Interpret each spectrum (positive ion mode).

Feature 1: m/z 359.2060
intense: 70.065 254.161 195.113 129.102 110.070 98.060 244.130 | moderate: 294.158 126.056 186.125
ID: Small ions: 126.056 C6H8NO2+, 70.065 C4H8N+. Often a marker: 70.065 (proline immonium); isomers are possible. Elutes at 127 s.

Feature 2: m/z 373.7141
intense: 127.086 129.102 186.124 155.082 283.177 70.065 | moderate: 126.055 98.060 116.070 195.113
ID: Small ions: 116.070 C5H10NO2+, 70.065 C4H8N+. Often a marker: 70.065 (proline immonium); isomers are possible. Elutes at 128 s.

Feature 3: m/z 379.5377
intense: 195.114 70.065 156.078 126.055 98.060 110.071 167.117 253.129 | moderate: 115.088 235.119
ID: Small ions: 70.065 C4H8N+. Often a marker: 70.065 (proline immonium); isomers are possible. Elutes at 129 s.

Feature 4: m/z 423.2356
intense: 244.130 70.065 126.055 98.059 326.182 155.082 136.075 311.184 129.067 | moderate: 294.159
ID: Small ions: 70.065 C4H8N+. Often a marker: 70.065 (proline immonium); isomers are possible. Elutes at 129 s.

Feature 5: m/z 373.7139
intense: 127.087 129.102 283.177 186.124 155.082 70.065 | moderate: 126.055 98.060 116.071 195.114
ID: Small ions: 116.071 C5H10NO2+, 70.065 C4H8N+. Often a marker: 70.065 (proline immonium); isomers are possible. Elutes at 130 s.

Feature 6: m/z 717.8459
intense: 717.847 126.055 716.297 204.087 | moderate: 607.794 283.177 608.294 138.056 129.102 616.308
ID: Small ions: 138.056 C7H8NO2+. Elutes at 130 s.

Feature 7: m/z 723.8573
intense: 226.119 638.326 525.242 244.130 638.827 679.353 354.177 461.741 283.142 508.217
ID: Not annotated. Elutes at 130 s.

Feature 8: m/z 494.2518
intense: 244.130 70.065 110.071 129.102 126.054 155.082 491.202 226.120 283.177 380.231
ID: Small ions: 110.071 C5H8N3+, 70.065 C4H8N+. Often a marker: 110.071 (histidine immonium), 70.065 (proline immonium); isomers are possible. Elutes at 133 s.

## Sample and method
Organism or sample type: Homo sapiens
Acquired on: maXis
Sample metadata: material: saliva; extract: methanol; time: time point 6
Study: SEED - Saliva Metabolomics
Accession: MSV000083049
